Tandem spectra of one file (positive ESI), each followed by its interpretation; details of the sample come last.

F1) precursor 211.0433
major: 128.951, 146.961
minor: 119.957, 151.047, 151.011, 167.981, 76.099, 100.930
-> Likely inorganic or metal-containing ion. RT 8.7 min.

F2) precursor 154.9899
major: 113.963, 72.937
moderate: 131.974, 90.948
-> Likely inorganic or metal-containing ion. RT 8.7 min.

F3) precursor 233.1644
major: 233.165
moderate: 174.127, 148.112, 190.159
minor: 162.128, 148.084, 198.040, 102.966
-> Ion C14H21N2O+, likely [M+H]+ of C14H20N2O; structure open. RT 8.7 min.
Assigned peaks: 233.165: C14H21N2O+ (precursor) | 190.159: C13H20N+ (loss of HNCO) | 174.127: C12H16N+ (loss of C2H5NO) | 162.128: C11H16N+ (loss of C3H5NO) | 148.112: C10H14N+ (loss of C4H7NO)

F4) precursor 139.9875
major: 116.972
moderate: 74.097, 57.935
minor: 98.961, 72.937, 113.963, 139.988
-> Likely inorganic or metal-containing ion. RT 8.7 min.

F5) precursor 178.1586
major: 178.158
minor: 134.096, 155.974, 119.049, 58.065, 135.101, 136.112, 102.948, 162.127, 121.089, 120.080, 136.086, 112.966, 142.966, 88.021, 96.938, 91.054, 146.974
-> Best ion formula, uncertain: C12H20N+. RT 8.7 min.

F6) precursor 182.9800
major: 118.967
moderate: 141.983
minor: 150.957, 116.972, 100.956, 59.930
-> Likely inorganic or metal-containing ion. RT 8.8 min.

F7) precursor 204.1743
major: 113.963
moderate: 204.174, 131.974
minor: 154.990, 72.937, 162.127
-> Best ion formula, uncertain: C14H22N+. This spectrum alone may not be enough to confirm it. Much of the strong signal is not assigned to this ion. RT 8.8 min.

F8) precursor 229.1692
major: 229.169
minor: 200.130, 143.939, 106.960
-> Ion C15H21N2+, likely [M+H]+ of C15H20N2; structure open. RT 8.9 min.

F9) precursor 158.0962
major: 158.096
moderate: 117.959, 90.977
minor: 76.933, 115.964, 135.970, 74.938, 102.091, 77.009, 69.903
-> Likely inorganic or metal-containing ion. RT 8.9 min.

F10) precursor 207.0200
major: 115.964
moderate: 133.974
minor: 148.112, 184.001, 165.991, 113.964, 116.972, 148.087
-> Likely inorganic or metal-containing ion. A better scan would help confirm this. RT 8.9 min.

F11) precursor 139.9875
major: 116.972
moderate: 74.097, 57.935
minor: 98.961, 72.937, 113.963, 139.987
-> Likely inorganic or metal-containing ion. RT 8.9 min.

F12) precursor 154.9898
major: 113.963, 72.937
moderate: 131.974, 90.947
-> Likely inorganic or metal-containing ion. RT 8.9 min.

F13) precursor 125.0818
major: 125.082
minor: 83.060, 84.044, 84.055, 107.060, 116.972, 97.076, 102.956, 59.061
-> Best ion formula, uncertain: C5H9N4+. RT 8.9 min.
Assigned peaks: 125.082: C5H9N4+ (precursor) | 84.055: C3H6N3+ (loss of C2H3N) | 83.060: C4H7N2+ (loss of CH2N2) | 59.061: C2H7N2+ (loss of C3H2N2)

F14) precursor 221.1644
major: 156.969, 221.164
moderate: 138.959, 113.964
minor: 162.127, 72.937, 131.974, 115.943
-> Likely inorganic or metal-containing ion. RT 9.0 min.

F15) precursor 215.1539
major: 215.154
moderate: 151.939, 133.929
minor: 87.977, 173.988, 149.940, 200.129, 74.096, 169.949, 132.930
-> Likely inorganic or metal-containing ion. RT 9.0 min.

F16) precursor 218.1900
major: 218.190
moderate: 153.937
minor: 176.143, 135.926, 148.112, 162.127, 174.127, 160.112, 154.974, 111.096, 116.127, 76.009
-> Best ion formula, uncertain: C15H24N+. RT 9.0 min.

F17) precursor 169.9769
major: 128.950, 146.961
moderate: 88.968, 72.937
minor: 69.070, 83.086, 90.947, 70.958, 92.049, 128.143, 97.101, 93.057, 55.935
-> Likely inorganic or metal-containing ion. RT 9.0 min.

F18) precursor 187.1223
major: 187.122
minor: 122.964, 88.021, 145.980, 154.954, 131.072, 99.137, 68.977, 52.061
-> Best ion formula, uncertain: C12H15N2+. Another ion of the same compound would help confirm this. RT 9.0 min.

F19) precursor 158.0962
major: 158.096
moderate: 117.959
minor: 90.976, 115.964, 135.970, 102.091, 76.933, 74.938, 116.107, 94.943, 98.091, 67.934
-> Likely inorganic or metal-containing ion. RT 9.1 min.

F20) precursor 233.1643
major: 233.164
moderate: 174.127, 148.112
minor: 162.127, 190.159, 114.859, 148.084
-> Ion C14H21N2O+, likely [M+H]+ of C14H20N2O; structure open. RT 9.1 min.
Assigned peaks: 233.164: C14H21N2O+ (precursor) | 190.159: C13H20N+ (loss of HNCO) | 174.127: C12H16N+ (loss of C2H5NO) | 162.127: C11H16N+ (loss of C3H5NO) | 148.112: C10H14N+ (loss of C4H7NO)

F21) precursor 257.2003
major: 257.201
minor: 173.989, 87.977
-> Best ion formula, uncertain: C17H25N2+. Another ion of the same compound would help confirm this. RT 9.1 min.

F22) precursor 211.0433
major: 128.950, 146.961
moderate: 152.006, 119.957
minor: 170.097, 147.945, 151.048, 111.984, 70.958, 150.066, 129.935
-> Likely inorganic or metal-containing ion. RT 9.1 min.

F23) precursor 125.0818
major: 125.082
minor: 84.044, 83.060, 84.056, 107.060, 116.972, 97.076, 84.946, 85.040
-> Best ion formula, uncertain: C5H9N4+. RT 9.1 min.

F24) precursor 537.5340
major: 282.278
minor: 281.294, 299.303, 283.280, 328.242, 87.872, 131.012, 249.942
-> Tentatively N-[2-(hexadecanoylamino)ethyl]hexadecanamide, CCCCCCCCCCCCCCCC(=O)NCCNC(=O)CCCCCCCCCCCCCCC or a related isomer (C34H68N2O2, [M+H]+). Likely class: Fatty Acyls. RT 9.2 min.
Assigned peaks: 282.278: C18H36NO+ | 281.294: C18H37N2+
Chance of each structure for C34H68N2O2 [M+H]+: N-[2-(hexadecanoylamino)ethyl]hexadecanamide, CCCCCCCCCCCCCCCC(=O)NCCNC(=O)CCCCCCCCCCCCCCC 67% | none of these 33%

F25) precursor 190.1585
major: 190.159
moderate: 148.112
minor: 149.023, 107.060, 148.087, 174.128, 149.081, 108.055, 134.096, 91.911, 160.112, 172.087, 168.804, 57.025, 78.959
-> Best ion formula, uncertain: C13H20N+. RT 9.2 min.
Assigned peaks: 190.159: C13H20N+ (precursor) | 174.128: C12H16N+ (loss of CH4) | 160.112: C11H14N+ (loss of C2H6) | 148.112: C10H14N+ (loss of C3H6) | 134.096: C9H12N+ (loss of C4H8)

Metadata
Species: Rattus
Instrument: Q Exactive
Preparation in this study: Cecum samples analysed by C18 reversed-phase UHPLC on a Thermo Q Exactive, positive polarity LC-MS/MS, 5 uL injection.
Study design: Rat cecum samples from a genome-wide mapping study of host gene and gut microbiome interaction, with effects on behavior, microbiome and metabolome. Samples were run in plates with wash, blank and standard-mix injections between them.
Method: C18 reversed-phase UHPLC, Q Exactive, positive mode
Material: cecum
Title: SEED - Rat Cecum
